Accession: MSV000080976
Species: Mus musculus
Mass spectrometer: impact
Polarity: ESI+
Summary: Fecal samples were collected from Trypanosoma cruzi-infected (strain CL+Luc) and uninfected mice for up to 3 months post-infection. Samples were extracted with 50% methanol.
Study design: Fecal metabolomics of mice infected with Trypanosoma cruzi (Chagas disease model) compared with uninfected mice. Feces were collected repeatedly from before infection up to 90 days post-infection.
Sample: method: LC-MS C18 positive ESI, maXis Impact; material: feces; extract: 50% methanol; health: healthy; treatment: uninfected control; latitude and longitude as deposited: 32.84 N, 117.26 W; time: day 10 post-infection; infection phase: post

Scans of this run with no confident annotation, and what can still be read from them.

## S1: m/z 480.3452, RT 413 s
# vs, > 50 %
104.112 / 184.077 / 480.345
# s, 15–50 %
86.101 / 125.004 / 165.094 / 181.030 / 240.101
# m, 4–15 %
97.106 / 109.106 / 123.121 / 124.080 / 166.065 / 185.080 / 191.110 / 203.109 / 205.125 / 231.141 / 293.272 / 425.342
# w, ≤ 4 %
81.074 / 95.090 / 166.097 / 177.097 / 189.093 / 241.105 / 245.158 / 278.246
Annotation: Best ion formula, uncertain: C24H51NO6P+. A better scan would help confirm this.

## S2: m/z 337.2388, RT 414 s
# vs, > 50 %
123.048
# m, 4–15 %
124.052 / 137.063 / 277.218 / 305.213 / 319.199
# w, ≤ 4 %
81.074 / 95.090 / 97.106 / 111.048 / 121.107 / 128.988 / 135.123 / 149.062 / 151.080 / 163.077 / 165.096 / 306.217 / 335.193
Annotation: Precursor loses CH4O to 305.213. Fragments: 305.213 C19H29O3+, 277.218 C18H29O2+. Best ion formula, uncertain: C20H33O4+. Much of the strong signal is not assigned to this ion.

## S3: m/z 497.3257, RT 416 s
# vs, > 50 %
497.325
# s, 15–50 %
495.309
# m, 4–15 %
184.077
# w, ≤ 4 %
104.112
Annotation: Best ion formula, uncertain: C29H46NaO5+. A better scan would help confirm this.

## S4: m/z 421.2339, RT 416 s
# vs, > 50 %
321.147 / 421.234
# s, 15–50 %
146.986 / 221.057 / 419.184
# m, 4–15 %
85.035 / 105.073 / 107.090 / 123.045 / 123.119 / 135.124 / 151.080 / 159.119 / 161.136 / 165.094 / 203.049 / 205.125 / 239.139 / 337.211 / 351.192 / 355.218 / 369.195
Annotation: Peaks explained: 351.192 C14H33NaO6P+, 221.057 C6H15NaO5P+. Ion formula C18H39NaO7P+; adduct and structure open.

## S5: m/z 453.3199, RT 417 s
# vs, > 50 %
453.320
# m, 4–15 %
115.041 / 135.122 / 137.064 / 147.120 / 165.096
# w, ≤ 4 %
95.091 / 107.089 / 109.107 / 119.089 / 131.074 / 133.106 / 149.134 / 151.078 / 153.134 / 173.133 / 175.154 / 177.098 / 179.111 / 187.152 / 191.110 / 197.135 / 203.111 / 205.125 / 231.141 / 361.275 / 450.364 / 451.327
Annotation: Ion formula C24H46NaO6+; adduct and structure open. A better scan would help confirm this.

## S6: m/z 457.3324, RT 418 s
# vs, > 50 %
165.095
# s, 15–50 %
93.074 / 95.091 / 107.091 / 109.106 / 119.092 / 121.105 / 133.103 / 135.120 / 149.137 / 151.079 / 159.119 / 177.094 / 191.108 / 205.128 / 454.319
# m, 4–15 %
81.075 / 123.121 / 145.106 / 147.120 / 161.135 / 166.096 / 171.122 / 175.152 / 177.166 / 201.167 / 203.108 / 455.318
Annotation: Best ion formula, uncertain: C29H45O4+. A better scan would help confirm this. Much of the strong signal is not assigned to this ion.

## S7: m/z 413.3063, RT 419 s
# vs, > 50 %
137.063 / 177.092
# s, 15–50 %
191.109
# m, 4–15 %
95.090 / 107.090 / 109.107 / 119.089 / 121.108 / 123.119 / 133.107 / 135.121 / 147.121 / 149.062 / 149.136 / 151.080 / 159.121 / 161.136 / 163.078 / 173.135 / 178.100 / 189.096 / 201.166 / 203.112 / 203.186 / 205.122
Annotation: Best ion formula, uncertain: C27H41O3+. Another ion of the same compound would help confirm this. Much of the strong signal is not assigned to this ion.

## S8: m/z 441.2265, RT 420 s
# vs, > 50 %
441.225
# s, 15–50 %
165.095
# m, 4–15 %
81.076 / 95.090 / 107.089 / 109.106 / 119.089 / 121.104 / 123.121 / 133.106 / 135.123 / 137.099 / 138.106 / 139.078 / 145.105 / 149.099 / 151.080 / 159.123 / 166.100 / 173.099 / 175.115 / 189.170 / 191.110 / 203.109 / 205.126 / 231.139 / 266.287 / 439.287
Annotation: Ion formula C24H34NaO6+; adduct and structure open. A better scan would help confirm this.

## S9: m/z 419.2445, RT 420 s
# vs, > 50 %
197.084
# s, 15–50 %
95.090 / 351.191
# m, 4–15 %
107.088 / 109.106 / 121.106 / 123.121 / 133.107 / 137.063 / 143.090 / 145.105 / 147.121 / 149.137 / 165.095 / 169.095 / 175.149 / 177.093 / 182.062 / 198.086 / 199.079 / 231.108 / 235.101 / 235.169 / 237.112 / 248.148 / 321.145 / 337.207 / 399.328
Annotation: Best ion formula, uncertain: C24H35O6+. Much of the strong signal is not assigned to this ion.

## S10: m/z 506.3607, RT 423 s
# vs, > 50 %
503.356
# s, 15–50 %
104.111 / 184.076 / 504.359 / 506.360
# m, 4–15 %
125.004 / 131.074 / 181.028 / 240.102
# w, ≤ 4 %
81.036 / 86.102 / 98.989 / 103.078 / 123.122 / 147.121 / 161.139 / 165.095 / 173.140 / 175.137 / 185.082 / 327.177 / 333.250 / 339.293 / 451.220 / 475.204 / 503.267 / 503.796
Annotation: Ion formula C26H53NO6P+; adduct and structure open. Much of the strong signal is not assigned to this ion.

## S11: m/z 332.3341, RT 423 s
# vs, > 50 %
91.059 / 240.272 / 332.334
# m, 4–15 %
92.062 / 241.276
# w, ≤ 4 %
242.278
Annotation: Ion formula C23H42N+; adduct and structure open. A better scan would help confirm this. Much of the strong signal is not assigned to this ion.

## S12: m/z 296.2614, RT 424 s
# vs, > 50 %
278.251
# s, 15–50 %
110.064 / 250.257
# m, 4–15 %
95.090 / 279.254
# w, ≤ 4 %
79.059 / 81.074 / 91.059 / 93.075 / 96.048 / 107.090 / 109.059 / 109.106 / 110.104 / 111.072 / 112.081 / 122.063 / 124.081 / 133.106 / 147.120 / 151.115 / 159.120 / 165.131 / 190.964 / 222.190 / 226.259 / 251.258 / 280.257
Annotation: Precursor loses H2O to 278.251, CH2O2 to 250.257.

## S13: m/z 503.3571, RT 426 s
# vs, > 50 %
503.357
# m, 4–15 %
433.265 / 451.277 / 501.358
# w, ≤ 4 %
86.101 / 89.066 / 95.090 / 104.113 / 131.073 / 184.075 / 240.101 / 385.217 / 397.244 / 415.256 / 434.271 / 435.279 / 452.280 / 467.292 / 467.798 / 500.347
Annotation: Best ion formula, uncertain: C25H52NaO8+. Another ion of the same compound would help confirm this.

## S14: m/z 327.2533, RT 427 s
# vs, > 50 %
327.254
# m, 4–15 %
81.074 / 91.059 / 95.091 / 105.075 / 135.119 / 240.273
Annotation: Best ion formula, uncertain: C19H35O4+. This spectrum alone may not be enough to confirm it.

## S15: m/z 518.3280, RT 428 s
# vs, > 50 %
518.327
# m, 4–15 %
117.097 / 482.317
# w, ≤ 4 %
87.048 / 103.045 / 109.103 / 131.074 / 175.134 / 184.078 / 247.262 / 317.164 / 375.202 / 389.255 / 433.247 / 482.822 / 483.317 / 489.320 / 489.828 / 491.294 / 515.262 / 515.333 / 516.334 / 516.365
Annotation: Best ion formula, uncertain: C26H49NO7P+. A better scan would help confirm this.

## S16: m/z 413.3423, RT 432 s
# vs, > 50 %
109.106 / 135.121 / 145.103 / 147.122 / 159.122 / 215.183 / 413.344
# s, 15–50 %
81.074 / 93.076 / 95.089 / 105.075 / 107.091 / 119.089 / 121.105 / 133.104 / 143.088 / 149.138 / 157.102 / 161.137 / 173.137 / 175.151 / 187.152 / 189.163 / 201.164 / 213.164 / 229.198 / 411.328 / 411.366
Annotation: Main product ions: 213.164 C16H21+, 201.164 C15H21+, 157.102 C12H13+. Best ion formula, uncertain: C28H45O2+. Much of the strong signal is not assigned to this ion.

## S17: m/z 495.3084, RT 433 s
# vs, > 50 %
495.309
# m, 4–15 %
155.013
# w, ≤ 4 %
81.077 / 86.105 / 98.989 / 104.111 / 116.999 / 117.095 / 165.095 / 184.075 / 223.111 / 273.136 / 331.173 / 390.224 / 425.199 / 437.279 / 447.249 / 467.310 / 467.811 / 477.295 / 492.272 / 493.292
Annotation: Best ion formula, uncertain: C26H43N2O7+. A better scan would help confirm this.

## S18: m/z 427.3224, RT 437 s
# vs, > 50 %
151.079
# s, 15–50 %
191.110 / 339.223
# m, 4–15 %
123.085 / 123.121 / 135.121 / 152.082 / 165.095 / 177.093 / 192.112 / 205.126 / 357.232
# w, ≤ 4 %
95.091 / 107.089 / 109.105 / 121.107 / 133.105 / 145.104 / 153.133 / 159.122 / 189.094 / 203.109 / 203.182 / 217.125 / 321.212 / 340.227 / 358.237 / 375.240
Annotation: C28H43O3+; most likely C28H42O3 as [M+H]+. No structure assigned. Much of the strong signal is not assigned to this ion.

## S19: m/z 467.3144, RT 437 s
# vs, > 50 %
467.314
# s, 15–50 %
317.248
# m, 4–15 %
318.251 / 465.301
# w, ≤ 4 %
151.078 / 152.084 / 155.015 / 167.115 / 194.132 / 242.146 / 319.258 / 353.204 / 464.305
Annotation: Best ion formula, uncertain: C28H44NaO4+. A better scan would help confirm this. Confidence 0.82.
